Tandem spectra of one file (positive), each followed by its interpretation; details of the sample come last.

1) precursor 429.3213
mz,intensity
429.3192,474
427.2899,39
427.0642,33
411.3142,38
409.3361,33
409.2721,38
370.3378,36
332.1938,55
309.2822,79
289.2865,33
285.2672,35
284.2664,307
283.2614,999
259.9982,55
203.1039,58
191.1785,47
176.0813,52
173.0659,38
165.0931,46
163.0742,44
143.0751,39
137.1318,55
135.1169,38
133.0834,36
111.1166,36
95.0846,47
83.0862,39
Tentative composition C24H45O6+. Estimated probability 0.74. RT 452 s.
Annotated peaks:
  429.3192 precursor
  283.2614 C18H35O2+ (C6H10O4 lost)
  191.1785 C14H23+
  163.0742 C10H11O2+
  137.1318 C10H17+
  95.0846 C7H11+

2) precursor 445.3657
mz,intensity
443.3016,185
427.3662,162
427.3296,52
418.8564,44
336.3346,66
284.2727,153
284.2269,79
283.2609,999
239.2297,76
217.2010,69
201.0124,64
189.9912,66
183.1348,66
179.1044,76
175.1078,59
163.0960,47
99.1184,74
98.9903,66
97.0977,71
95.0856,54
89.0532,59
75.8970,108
Composition C29H49O3+; not identified further. A better scan would help confirm this. Estimated probability 0.93. RT 448 s.
Annotated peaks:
  283.2609 C18H35O2+ (C11H14O lost)
  95.0856 C7H11+

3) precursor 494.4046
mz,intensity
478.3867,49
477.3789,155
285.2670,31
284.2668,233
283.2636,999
Composition C26H56NO7+; not identified further. Some main peaks are unassigned, so the spectrum may be mixed. RT 456 s.

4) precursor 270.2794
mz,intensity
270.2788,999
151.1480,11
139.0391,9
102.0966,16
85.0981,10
Tentative composition C17H36NO+. RT 458 s.

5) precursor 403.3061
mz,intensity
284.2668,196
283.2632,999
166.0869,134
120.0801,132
Fragments with one fitting formula: 166.0869 C9H12NO2+, 120.0801 C8H10N+. Candidate ion formulas, none certain: C23H39N4O2+ (68% of fragment height); C22H43O6+ (36% of fragment height). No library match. RT 450 s.

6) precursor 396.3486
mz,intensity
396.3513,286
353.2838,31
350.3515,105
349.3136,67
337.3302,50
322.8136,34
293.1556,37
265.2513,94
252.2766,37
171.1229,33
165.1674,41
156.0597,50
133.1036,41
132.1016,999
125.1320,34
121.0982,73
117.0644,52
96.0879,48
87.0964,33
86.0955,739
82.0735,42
Composition C24H46NO3+; not identified further. A better scan would help confirm this. Estimated probability 0.96. RT 459 s.
Annotated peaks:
  265.2513 C18H33O+ (C6H13NO2 lost)
  132.1016 C6H14NO2+
  86.0955 C5H12N+

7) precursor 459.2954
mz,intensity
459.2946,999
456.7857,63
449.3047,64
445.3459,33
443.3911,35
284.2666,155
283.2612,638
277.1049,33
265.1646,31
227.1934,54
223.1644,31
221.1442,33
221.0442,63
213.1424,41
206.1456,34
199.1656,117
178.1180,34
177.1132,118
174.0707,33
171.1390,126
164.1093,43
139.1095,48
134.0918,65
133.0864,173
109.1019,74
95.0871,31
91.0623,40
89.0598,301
Tentative composition C24H43O8+. Estimated probability 0.59. RT 444 s.
Annotated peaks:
  459.2946 precursor
  283.2612 C18H35O2+ (C6H8O6 lost)
  265.1646 C12H25O6+ (C12H18O2 lost)
  221.0442 C11H9O5+
  109.1019 C8H13+
  89.0598 C4H9O2+

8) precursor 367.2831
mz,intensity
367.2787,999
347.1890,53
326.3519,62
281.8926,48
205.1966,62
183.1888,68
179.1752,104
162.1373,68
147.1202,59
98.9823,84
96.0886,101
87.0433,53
Tentative composition C20H40NaO4+. A better scan would help confirm this. RT 460 s.

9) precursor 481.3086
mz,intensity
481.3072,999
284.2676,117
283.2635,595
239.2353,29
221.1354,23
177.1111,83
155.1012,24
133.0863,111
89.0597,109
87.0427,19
Fragments with one fitting formula: 89.0597 C4H9O2+. Commonly read as 89.0597 (polyethylene glycol unit), though other structures fit. No formula scored well. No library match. RT 442 s.

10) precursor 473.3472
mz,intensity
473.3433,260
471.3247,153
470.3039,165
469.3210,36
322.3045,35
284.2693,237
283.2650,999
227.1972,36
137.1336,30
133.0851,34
Composition C26H49O7+; not identified further. This ion alone may not settle the call. RT 452 s.

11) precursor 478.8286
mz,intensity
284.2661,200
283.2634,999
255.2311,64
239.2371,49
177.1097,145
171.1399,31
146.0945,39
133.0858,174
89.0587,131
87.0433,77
Fragments with one fitting formula: 89.0587 C4H9O2+, 87.0433 C4H7O2+. No formula scored well. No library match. RT 442 s.

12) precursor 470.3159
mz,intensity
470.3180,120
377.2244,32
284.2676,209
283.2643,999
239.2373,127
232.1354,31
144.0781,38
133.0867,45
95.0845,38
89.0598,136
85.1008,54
Fragments with one fitting formula: 89.0598 C4H9O2+, 85.1008 C6H13+. No formula scored well. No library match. RT 441 s.

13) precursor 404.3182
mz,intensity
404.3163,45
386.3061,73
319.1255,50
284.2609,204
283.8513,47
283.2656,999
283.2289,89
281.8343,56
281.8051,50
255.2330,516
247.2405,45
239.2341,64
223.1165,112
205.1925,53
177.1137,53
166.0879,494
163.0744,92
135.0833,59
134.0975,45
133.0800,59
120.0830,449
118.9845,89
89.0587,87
Tentative composition C25H42NO3+. A better scan would help confirm this. RT 452 s.

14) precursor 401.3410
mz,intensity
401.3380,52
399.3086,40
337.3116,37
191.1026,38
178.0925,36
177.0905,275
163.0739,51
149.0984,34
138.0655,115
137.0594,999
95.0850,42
Composition C27H45O2+; not identified further. A better scan would help confirm this. Estimated probability 0.93. RT 454 s.
Structure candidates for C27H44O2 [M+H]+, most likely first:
  CC(C)=CCCC(C)CCCC(C)CCCC1(C)CCc2cc(O)cc(C)c2O1: 0.26
  Cc1cc(O)cc2c1OC(C)(C=CCC(C)CCCC(C)CCCC(C)C)CC2: 0.09
  CC(=CCCC(C)CCCC1(C)CCc2cc(O)cc(C)c2O1)CCCC(C)C: 0.08
  CC(=CCCC1(C)CCc2cc(O)cc(C)c2O1)CCCC(C)CCCC(C)C: 0.07
  something else: 0.50
Annotated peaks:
  401.3380 precursor
  177.0905 C11H13O2+
  137.0594 C8H9O2+
  95.0850 C7H11+

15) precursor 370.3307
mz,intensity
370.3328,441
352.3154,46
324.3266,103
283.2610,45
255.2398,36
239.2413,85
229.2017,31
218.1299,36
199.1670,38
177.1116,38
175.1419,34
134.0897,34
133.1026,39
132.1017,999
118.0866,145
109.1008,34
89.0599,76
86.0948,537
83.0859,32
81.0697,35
Composition C22H44NO3+; not identified further. A better scan would help confirm this. Estimated probability 0.97. RT 452 s.
Annotated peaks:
  370.3328 precursor
  324.3266 C21H42NO+ (CH2O2 lost)
  283.2610 C18H35O2+ (C4H9NO lost)
  132.1017 C6H14NO2+
  118.0866 C5H12NO2+

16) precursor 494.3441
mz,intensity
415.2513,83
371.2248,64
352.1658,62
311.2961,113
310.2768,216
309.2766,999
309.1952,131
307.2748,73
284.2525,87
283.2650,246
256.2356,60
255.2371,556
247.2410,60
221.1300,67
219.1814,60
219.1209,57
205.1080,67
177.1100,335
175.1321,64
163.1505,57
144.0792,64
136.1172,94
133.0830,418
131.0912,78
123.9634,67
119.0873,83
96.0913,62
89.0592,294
Tentative composition C28H48NO6+. A better scan would help confirm this. RT 448 s.

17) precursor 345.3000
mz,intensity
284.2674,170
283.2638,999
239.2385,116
Likely 2-(2-hydroxyethoxy)ethyl hexadecanoate, CCCCCCCCCCCCCCCC(=O)OCCOCCO or a close isomer (C20H40O4, [M+H]+). Likely class: Fatty Acyls. Estimated probability 0.80. RT 459 s.
Structure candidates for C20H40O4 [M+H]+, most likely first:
  2-(2-hydroxyethoxy)ethyl hexadecanoate, CCCCCCCCCCCCCCCC(=O)OCCOCCO: 0.80
  something else: 0.20
Annotated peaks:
  283.2638 C18H35O2+ (C2H6O2 lost)

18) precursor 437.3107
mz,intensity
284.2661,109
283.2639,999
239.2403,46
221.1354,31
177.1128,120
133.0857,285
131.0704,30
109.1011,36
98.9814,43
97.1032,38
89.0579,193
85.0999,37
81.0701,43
Tentative composition C22H45O8+. A better scan would help confirm this. Estimated probability 0.79. RT 444 s.
Annotated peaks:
  283.2639 C18H35O2+ (C4H10O6 lost)
  177.1128 C8H17O4+
  81.0701 C6H9+

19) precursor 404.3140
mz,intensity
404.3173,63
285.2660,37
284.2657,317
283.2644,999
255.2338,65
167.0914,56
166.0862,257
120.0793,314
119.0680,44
Tentative composition C23H43NNaO3+. This ion alone may not settle the call. RT 451 s.

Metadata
Organism or sample type: Homo sapiens
MS platform: maXis impact HD
Extract: 90% ethanol-water
Method: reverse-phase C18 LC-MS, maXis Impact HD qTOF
Material: stool (fecal swab)
Project: American Gut Phase 1 - Metabolomics
Tags: human, stool, fecal, metabolome
Repository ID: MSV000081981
